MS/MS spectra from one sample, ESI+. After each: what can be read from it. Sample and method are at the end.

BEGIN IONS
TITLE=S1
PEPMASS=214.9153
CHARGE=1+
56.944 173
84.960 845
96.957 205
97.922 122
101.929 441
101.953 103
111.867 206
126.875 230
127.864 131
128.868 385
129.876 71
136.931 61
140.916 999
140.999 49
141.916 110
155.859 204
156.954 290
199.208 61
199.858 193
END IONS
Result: Likely inorganic or metal-containing ion. Retention time: 64 s.

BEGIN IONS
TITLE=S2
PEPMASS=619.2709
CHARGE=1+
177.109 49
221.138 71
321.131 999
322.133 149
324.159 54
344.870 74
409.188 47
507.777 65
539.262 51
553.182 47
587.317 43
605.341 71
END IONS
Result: Tentative composition C30H44NaO12+. Retention time: 69 s.
Fragment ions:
  221.138 C10H21O5+
  321.131 C15H22NaO6+
  539.262 C29H40NaO8+

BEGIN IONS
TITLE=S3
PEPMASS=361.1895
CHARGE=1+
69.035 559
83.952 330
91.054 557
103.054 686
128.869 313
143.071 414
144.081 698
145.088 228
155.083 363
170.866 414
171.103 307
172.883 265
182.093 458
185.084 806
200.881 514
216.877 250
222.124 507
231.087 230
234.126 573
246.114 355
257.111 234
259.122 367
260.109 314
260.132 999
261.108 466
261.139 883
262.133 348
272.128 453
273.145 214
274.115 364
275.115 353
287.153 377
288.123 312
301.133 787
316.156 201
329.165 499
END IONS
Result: Tentative composition C23H25N2O2+. This scan alone may not settle the call. Retention time: 78 s.

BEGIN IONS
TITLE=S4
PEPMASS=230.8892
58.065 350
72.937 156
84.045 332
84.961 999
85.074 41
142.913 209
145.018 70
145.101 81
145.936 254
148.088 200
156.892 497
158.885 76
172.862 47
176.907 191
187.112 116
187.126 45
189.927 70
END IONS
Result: Likely inorganic or metal-containing ion. This scan alone may not settle the call. Retention time: 85 s.

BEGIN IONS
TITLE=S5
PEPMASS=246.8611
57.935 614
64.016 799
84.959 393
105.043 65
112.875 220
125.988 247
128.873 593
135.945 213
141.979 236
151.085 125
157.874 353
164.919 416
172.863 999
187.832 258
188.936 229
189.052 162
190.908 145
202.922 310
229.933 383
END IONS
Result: Likely inorganic or metal-containing ion. Retention time: 90 s.

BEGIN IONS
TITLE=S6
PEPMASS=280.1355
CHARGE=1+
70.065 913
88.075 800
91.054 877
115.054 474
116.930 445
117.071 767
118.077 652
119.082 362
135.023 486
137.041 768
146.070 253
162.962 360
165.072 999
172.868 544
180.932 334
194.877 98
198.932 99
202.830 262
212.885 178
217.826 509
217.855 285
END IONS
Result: [M+H]+ of C15H21NO2S, probably 2-Methyl-4'-(methylthio)-2-morpholinopropiophenone, CSc1ccc(C(=O)C(C)(C)N2CCOCC2)cc1. This scan alone may not settle the call. Retention time: 92 s.
Fragment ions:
  70.065 C4H8N+
  88.075 C4H10NO+ from *N1CCOCC1
  91.054 C7H7+
  115.054 C9H7+
  118.077 C9H10+•
  137.041 C8H9S+
  165.072 C10H13S+
Ranked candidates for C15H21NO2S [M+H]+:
  2-Methyl-4'-(methylthio)-2-morpholinopropiophenone, CSc1ccc(C(=O)C(C)(C)N2CCOCC2)cc1, p=77%
  something else, p=23%

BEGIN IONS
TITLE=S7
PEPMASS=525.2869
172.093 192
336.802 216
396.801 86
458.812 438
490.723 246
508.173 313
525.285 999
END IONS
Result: Tentative composition C22H46NaO12+. This ion alone may not settle the call. Much of the strong signal is not assigned to this ion. Retention time: 99 s.

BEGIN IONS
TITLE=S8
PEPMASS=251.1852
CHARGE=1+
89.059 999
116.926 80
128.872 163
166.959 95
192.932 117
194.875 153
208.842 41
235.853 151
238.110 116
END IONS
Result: C12H27O5+; most likely C12H26O5 as [M+H]+. No structure assigned. This scan alone may not settle the call. Retention time: 102 s.
Fragment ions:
  89.059 C4H9O2+

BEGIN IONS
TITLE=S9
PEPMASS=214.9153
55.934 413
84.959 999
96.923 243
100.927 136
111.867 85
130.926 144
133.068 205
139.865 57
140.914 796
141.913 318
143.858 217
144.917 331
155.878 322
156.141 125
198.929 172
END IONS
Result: Likely inorganic or metal-containing ion. Retention time: 110 s.

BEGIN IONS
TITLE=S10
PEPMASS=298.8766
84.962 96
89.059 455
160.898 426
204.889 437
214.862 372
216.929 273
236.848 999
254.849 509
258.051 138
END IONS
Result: Likely inorganic or metal-containing ion. Retention time: 116 s.

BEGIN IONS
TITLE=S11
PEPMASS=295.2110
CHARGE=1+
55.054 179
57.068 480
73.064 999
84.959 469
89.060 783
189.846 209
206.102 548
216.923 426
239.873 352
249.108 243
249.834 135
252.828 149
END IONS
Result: Tentatively 3,6,9,12,15,18-Hexaoxaicosane, CCOCCOCCOCCOCCOCCOCC (C14H30O6, [M+H]+). Much of the strong signal is not assigned to this ion. Retention time: 124 s.

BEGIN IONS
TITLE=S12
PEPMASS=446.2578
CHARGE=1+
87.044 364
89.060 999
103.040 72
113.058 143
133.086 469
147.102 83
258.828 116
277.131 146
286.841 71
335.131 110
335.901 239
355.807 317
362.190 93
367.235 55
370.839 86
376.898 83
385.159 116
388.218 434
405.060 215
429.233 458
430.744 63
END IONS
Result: Small ions: 147.102 C7H15O3+, 133.086 C6H13O3+, 89.060 C4H9O2+, 87.044 C4H7O2+. Ranked ion formulas (unconfirmed): C18H40NO11+ (44% of fragment height). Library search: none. Retention time: 134 s.

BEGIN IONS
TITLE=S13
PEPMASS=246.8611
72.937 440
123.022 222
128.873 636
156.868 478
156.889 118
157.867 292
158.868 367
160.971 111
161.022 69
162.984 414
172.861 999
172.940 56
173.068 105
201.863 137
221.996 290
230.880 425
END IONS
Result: Likely inorganic or metal-containing ion. Retention time: 137 s.

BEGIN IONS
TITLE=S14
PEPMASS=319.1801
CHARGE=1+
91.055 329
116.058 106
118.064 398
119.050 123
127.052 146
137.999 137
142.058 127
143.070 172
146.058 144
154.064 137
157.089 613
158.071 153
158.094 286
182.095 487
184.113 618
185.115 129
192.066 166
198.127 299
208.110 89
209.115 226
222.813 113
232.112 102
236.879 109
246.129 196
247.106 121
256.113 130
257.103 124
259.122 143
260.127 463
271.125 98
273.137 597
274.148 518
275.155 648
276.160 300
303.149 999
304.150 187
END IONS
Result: Tentative composition C21H23N2O+. This scan alone may not settle the call. Retention time: 142 s.

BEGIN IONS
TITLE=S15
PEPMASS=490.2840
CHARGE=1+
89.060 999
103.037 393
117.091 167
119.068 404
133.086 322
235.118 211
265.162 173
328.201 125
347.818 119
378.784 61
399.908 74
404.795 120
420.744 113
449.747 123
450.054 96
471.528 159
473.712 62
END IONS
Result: Small ions: 117.091 C6H13O2+, 89.060 C4H9O2+. Formula: undetermined. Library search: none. Retention time: 148 s.

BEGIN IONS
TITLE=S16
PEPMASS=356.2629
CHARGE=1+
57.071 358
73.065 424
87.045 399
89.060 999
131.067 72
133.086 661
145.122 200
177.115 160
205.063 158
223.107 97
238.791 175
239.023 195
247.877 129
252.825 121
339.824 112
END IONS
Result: Small ions: 145.122 C8H17O2+, 133.086 C6H13O3+, 89.060 C4H9O2+. Formula: undetermined. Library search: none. Retention time: 151 s.

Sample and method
Sample origin: Tolypocladium inflatum
Acquired on: 6545 Q-TOF LC/MS
Preparation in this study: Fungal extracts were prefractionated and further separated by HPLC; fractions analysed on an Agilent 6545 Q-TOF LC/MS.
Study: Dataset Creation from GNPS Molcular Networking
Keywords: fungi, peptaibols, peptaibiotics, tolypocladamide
